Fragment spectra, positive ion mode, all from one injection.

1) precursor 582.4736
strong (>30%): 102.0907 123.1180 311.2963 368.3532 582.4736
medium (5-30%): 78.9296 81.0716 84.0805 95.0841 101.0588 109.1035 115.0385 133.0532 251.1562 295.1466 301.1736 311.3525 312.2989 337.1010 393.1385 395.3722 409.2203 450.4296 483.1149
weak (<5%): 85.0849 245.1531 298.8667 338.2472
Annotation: Ion formula probably C34H64NO6+. Confidence 0.53. RT = 428 s.
Peaks:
- 84.0805 C5H10N+
- 102.0907 C5H12NO+
- 115.0385 C5H7O3+
- 123.1180 C9H15+
- 133.0532 C8H7NO+•
- 311.2963 C20H39O2+
- 368.3532 C23H46NO2+
- 582.4736 C34H64NO6+ precursor

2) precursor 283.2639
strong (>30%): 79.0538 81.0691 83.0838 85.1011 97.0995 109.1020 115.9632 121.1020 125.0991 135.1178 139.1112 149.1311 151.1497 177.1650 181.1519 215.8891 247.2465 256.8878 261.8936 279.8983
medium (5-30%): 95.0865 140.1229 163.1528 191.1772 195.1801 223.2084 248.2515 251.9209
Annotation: Ion formula C18H35O2+; adduct and structure open. Some main peaks are unassigned, so the spectrum may be mixed. RT = 439 s

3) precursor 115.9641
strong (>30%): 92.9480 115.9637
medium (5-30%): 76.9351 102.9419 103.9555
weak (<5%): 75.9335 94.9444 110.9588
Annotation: Likely inorganic or metal-containing ion. Confidence 0.80. RT = 431 s

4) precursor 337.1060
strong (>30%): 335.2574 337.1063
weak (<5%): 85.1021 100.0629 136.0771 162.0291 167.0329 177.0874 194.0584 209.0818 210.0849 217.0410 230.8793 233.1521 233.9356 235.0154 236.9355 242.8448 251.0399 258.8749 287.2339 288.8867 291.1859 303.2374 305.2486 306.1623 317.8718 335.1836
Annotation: Ion formula C18H18NaO5+; adduct and structure open. This ion alone may not settle the call. RT = 428 s

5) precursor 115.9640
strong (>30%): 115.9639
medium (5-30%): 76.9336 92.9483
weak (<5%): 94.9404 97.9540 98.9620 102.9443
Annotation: Likely inorganic or metal-containing ion. Confidence 0.80. RT = 429 s

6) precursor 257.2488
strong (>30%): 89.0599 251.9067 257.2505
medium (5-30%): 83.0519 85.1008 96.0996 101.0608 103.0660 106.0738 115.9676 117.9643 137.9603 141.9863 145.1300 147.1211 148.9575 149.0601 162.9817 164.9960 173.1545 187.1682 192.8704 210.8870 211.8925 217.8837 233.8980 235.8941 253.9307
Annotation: Low-mass fragments fit 173.1545 C10H21O2+, 89.0599 C4H9O2+, 85.1008 C6H13+. Often a marker: 89.0599 (polyethylene glycol unit); isomers are possible. Formula: undetermined. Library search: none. RT = 431 s

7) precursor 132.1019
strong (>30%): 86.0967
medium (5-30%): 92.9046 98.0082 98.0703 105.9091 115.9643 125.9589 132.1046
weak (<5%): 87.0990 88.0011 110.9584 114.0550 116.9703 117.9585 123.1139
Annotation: Tentatively Leucine, CC(C)CC(N)C(=O)O or a related isomer (C6H13NO2, [M+H]+). Confidence 0.51. RT = 438 s.
Ranked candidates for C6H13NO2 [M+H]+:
- Leucine, CC(C)CC(N)C(=O)O 0.51
- Isoleucine, CCC(C)C(N)C(=O)O 0.07
- other 0.42
Peaks:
- 86.0967 C5H12N+ (loss of CH2O2)

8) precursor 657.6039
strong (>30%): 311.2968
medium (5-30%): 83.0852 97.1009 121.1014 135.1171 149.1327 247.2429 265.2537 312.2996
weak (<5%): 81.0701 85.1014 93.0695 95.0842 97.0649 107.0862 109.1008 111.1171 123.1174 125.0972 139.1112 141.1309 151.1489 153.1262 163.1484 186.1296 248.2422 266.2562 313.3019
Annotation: Ion formula C40H81O6+; adduct and structure open. RT = 436 s

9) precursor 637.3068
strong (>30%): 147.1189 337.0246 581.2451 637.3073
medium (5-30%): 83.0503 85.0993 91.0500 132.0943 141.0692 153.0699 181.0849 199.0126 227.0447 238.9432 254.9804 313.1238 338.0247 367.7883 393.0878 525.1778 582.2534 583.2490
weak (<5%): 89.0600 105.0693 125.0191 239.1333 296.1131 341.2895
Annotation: Ion C33H51O8P2+, likely [M+H]+ of C33H50O8P2; structure open. A better scan would help confirm this. Confidence 0.74. RT = 427 s.
Ranked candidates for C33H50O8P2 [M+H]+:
- CC(C)(C)c1ccc(OP2(=O)OCC3(CO2)COP(=O)(Oc2ccc(C(C)(C)C)cc2C(C)(C)C)OC3)c(C(C)(C)C)c1 0.35
- other 0.65
Peaks:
- 83.0503 C5H7O+
- 105.0693 C8H9+
- 141.0692 C11H9+
- 153.0699 C12H9+
- 313.1238 C22H17O2+
- 337.0246 C11H15O8P2+
- 393.0878 C15H23O8P2+
- 581.2451 C29H43O8P2+ (loss of C4H8)
- 582.2534 C29H44O8P2+•
- 637.3073 C33H51O8P2+ precursor

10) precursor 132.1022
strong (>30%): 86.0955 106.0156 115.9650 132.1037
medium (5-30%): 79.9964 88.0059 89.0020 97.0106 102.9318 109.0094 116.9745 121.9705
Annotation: Ion formula C6H14NO2+; adduct and structure open. A better scan would help confirm this. RT = 432 s

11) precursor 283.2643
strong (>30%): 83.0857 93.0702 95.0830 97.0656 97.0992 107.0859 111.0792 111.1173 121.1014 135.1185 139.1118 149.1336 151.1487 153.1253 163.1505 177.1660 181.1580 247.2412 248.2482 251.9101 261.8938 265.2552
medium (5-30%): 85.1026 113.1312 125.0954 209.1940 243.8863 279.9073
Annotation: Ion formula C18H35O2+; adduct and structure open. RT = 440 s

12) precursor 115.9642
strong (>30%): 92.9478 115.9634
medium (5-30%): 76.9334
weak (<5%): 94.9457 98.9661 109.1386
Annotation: Likely inorganic or metal-containing ion. Confidence 0.65. RT = 429 s

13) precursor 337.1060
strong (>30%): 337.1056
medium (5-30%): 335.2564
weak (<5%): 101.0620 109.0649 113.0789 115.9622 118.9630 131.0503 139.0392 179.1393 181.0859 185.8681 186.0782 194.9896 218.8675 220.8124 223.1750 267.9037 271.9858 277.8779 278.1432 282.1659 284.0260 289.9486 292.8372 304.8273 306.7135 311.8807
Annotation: Ion formula C18H18NaO5+; adduct and structure open. This ion alone may not settle the call. RT = 427 s

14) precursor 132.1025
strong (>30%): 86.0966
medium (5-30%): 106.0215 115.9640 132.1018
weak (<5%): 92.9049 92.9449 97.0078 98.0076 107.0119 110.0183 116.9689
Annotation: Tentatively Leucine, CC(C)CC(N)C(=O)O or a related isomer (C6H13NO2, [M+H]+). Class: Carboxylic acids and derivatives. Confidence 0.52. RT = 433 s.
Ranked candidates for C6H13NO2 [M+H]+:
- Leucine, CC(C)CC(N)C(=O)O 0.52
- Isoleucine, CCC(C)C(N)C(=O)O 0.07
- other 0.41
Peaks:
- 86.0966 C5H12N+ (loss of CH2O2)
- 132.1018 C6H14NO2+ precursor

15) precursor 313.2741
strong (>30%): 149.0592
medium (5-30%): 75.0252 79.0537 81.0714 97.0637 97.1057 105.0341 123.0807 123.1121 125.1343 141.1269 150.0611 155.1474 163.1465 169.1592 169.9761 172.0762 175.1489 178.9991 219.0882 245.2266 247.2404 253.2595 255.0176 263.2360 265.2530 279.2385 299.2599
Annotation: Ion formula probably C19H37O3+. RT = 428 s

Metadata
Organism or sample type: Homo sapiens
MS platform: maXis
Clinical group: rotavirus vaccine non-responder
Extract: ethanol extraction
Material: stool
Recent antibiotic use: <1 week
Dataset: CMI - UVA Fecal Metabolomics 10.11.2018
